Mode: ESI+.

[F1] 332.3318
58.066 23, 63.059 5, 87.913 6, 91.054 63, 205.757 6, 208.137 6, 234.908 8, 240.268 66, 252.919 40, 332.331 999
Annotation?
The ion is C23H42N+.

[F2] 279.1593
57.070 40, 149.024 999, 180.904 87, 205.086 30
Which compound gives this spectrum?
[M+H]+ of C16H22O4; a weak lead is Dibutyl phthalate, CCCCOC(=O)c1ccccc1C(=O)OCCCC or something close to it. Class: Benzene and substituted derivatives.
Peak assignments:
  149.024 C8H5O3+
Structure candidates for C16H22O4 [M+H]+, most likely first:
  0.67 Dibutyl phthalate, CCCCOC(=O)c1ccccc1C(=O)OCCCC
  0.09 Diisobutyl phthalate, CC(C)COC(=O)c1ccccc1C(=O)OCC(C)C
  0.24 not listed

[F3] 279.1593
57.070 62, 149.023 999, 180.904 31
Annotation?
[M+H]+ of C16H22O4; a weak lead is Dibutyl phthalate, CCCCOC(=O)c1ccccc1C(=O)OCCCC or something close to it. Class: Benzene and substituted derivatives.
Peak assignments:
  57.070 C4H9+
  149.023 C8H5O3+
Structure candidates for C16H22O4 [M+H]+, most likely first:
  0.41 Dibutyl phthalate, CCCCOC(=O)c1ccccc1C(=O)OCCCC
  0.06 Octyl hydrogen phthalate, CCCCCCCCOC(=O)c1ccccc1C(=O)O
  0.06 Butyl isobutyl phthalate, CCCCOC(=O)c1ccccc1C(=O)OCC(C)C
  0.04 Diisobutyl phthalate, CC(C)COC(=O)c1ccccc1C(=O)OCC(C)C
  0.43 not listed

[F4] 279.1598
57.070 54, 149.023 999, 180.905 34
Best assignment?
[M+H]+ of C16H22O4; a weak lead is Dibutyl phthalate, CCCCOC(=O)c1ccccc1C(=O)OCCCC or something close to it. Class: Benzene and substituted derivatives.
Peak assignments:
  57.070 C4H9+
  149.023 C8H5O3+
Structure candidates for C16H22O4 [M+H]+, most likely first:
  0.68 Dibutyl phthalate, CCCCOC(=O)c1ccccc1C(=O)OCCCC
  0.09 Diisobutyl phthalate, CC(C)COC(=O)c1ccccc1C(=O)OCC(C)C
  0.23 not listed

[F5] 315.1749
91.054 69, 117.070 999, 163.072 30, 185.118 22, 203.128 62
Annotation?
Ion formula probably C23H23O+. This scan alone may not settle the call.
Peak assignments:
  91.054 C7H7+
  117.070 C9H9+

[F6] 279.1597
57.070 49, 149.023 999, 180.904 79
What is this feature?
[M+H]+ of C16H22O4; a weak lead is Dibutyl phthalate, CCCCOC(=O)c1ccccc1C(=O)OCCCC or something close to it. Class: Benzene and substituted derivatives.
Peak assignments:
  57.070 C4H9+
  149.023 C8H5O3+
Structure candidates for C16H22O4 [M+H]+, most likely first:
  0.67 Dibutyl phthalate, CCCCOC(=O)c1ccccc1C(=O)OCCCC
  0.09 Diisobutyl phthalate, CC(C)COC(=O)c1ccccc1C(=O)OCC(C)C
  0.24 not listed

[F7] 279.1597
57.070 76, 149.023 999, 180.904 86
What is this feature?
[M+H]+ of C16H22O4; a weak lead is Dibutyl phthalate, CCCCOC(=O)c1ccccc1C(=O)OCCCC or something close to it. Class: Benzene and substituted derivatives.
Peak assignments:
  57.070 C4H9+
  149.023 C8H5O3+
Structure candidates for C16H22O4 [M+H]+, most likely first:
  0.67 Dibutyl phthalate, CCCCOC(=O)c1ccccc1C(=O)OCCCC
  0.09 Diisobutyl phthalate, CC(C)COC(=O)c1ccccc1C(=O)OCC(C)C
  0.24 not listed

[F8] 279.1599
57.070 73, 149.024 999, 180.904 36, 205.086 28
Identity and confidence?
[M+H]+ of C16H22O4; a weak lead is Dibutyl phthalate, CCCCOC(=O)c1ccccc1C(=O)OCCCC or something close to it. Class: Benzene and substituted derivatives.
Peak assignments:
  57.070 C4H9+
  149.024 C8H5O3+
Structure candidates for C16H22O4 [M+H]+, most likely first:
  0.41 Dibutyl phthalate, CCCCOC(=O)c1ccccc1C(=O)OCCCC
  0.11 Octyl hydrogen phthalate, CCCCCCCCOC(=O)c1ccccc1C(=O)O
  0.09 Diisobutyl phthalate, CC(C)COC(=O)c1ccccc1C(=O)OCC(C)C
  0.07 Butyl isobutyl phthalate, CCCCOC(=O)c1ccccc1C(=O)OCC(C)C
  0.32 not listed

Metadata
Organism: Homo sapiens
Instrument: Thermo Q Exactive Orbitrap
Preparation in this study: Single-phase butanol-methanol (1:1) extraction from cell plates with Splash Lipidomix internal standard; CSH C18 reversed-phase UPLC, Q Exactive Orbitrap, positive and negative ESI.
Strain: LNCaP AI
Material: LNCaP AI cells
Extract: butanol-methanol (1:1)
Method: positive polarity, reversed-phase C18
This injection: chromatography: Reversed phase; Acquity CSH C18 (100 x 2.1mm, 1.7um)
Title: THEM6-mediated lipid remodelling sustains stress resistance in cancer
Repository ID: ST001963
